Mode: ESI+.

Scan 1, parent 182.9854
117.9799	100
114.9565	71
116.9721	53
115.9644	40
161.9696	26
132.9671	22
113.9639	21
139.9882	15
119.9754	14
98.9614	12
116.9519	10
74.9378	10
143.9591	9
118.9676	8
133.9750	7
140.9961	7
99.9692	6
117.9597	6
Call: Reads as inorganic or metal-containing ion. Observed at 502 s.

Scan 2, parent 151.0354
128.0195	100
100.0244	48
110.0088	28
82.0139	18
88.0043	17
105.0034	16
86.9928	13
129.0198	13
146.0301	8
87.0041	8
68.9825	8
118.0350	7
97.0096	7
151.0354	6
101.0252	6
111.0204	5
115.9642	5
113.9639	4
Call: Reads as magnesium adduct ion (MgC5H7N2O2+). Observed at 502 s.

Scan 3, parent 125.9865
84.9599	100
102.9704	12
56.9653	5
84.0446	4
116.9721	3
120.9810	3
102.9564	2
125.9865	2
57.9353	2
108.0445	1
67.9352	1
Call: Reads as calcium adduct ion (CaC3H4NO2+). Observed at 504 s.

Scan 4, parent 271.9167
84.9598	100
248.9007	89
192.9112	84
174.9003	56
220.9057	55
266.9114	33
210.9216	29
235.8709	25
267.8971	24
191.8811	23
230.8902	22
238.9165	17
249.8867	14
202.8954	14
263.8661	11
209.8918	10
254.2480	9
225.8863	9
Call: Reads as inorganic or metal-containing ion. Observed at 503 s.

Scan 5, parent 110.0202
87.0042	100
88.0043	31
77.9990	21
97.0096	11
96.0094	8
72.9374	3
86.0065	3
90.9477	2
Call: Reads as magnesium adduct ion (MgC2H4N3O+). A better scan would help confirm this. Observed at 499 s.

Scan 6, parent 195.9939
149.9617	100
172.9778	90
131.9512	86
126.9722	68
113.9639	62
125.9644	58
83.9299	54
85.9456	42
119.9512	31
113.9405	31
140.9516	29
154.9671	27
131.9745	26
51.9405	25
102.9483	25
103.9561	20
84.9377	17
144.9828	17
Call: Reads as inorganic or metal-containing ion. Observed at 502 s.

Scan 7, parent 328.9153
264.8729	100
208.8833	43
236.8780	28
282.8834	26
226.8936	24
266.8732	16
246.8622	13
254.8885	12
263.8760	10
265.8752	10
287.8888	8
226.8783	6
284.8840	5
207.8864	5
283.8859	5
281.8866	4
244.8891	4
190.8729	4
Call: Reads as inorganic or metal-containing ion. Observed at 501 s.

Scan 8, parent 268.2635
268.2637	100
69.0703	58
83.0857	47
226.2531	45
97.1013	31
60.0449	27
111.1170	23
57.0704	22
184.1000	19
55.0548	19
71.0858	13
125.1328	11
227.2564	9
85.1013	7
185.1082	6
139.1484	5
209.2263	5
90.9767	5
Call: Ion formula probably C17H34NO+. Observed at 499 s.
Assigned peaks: 55.0548: C4H7+ | 57.0704: C4H9+ | 60.0449: C2H6NO+ | 69.0703: C5H9+ loss of C12H25NO | 71.0858: C5H11+ loss of C12H23NO | 83.0857: C6H11+ loss of C11H23NO | 85.1013: C6H13+ loss of C11H21NO | 97.1013: C7H13+ loss of C10H21NO | 111.1170: C8H15+ loss of C9H19NO | 125.1328: C9H17+ loss of C8H17NO | 139.1484: C10H19+ loss of C7H15NO | 209.2263: C15H29+ loss of C2H5NO | 226.2531: C15H32N+ loss of C2H2O | 268.2637: precursor

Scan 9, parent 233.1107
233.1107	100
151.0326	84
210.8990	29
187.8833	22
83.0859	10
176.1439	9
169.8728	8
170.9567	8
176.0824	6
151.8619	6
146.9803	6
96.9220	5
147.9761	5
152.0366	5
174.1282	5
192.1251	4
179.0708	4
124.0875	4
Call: Ion C13H17N2S+, likely [M+H]+ of C13H16N2S; structure open. A better scan would help confirm this. Observed at 498 s.
Assigned peaks: 83.0859: C6H11+ loss of C7H6N2S | 151.0326: C7H7N2S+ loss of C6H10 | 174.1282: C12H16N+ loss of CHNS | 233.1107: precursor

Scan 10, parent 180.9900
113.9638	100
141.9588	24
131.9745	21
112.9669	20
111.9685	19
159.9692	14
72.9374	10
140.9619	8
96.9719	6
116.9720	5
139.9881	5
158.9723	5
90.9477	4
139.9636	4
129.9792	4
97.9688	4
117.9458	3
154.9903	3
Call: Reads as inorganic or metal-containing ion. Observed at 500 s.

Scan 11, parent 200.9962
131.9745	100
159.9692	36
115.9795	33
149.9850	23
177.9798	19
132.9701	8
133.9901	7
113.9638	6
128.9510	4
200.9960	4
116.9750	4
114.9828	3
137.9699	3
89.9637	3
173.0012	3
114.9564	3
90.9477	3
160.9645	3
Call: Reads as inorganic or metal-containing ion. Observed at 501 s.

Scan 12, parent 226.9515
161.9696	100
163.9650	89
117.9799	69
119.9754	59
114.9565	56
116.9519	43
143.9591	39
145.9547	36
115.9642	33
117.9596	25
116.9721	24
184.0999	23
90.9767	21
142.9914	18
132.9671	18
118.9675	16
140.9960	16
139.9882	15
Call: Reads as inorganic or metal-containing ion. Observed at 500 s.

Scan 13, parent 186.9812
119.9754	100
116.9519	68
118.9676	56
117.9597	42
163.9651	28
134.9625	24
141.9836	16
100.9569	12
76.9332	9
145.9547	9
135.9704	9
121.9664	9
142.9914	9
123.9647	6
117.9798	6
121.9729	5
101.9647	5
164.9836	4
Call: Reads as inorganic or metal-containing ion. Observed at 499 s.

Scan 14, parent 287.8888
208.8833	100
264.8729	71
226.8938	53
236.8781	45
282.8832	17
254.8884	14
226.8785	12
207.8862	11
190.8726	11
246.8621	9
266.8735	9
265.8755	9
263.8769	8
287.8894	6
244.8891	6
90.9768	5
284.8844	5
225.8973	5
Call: Reads as inorganic or metal-containing ion. Observed at 500 s.

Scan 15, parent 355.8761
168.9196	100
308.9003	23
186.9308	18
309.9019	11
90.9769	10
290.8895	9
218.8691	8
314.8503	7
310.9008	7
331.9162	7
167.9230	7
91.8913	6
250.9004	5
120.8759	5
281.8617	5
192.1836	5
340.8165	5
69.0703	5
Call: Reads as inorganic or metal-containing ion. Observed at 502 s.

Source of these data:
Acquired on: Q Exactive
Study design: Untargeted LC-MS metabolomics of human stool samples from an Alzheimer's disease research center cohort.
Run type: blank
Data set: U19 Stanford ADRC Samples
